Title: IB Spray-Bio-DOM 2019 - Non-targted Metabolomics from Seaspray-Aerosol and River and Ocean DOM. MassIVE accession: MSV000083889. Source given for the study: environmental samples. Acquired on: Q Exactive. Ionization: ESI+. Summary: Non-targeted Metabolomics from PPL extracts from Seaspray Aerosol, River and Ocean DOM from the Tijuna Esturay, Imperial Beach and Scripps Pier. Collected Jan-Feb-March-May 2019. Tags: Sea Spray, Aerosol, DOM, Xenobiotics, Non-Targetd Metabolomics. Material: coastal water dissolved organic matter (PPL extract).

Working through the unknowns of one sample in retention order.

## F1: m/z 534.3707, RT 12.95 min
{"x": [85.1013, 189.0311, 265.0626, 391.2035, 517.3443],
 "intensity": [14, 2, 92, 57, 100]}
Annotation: Ion formula probably C31H53NO4P+. Likely class: Organic phosphoric acids and derivatives. Estimated probability 0.68.
Assigned peaks: 517.3443 = C31H50O4P+ loss of NH3 | 391.2035 = C22H32O4P+ loss of C9H21N | 265.0626 = C13H14O4P+ | 85.1013 = C6H13+

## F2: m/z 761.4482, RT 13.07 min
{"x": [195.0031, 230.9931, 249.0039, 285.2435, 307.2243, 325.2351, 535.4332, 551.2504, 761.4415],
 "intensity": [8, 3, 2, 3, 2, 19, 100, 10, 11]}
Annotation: Likely the lipid SQDG 28:0 (C37H70O12S, [M+Na]+). Estimated probability 0.77.
Assigned peaks: 761.4415 = precursor | 551.2504 = C23H44NaO11S+ | 535.4332 = C31H60NaO5+ | 325.2351 = C17H34NaO4+

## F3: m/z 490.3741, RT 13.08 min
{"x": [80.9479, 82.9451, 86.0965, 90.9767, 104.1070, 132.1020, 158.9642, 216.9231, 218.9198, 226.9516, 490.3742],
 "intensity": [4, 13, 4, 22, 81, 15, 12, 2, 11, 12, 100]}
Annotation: [M+H]+ of C26H51NO7; probably LDGCC 16:0, CCCCCCCCCCCCCCCC(=O)OCC(O)COC(OCC[N+](C)(C)C)C(=O)[O-] or a near isomer. Estimated probability 0.79.
Assigned peaks: 490.3742 = precursor | 132.1020 = C6H14NO2+ | 104.1070 = C5H14NO+ | 86.0965 = C5H12N+
Ranked candidates for C26H51NO7 [M+H]+: LDGCC 16:0, CCCCCCCCCCCCCCCC(=O)OCC(O)COC(OCC[N+](C)(C)C)C(=O)[O-] 49% | something else 51%
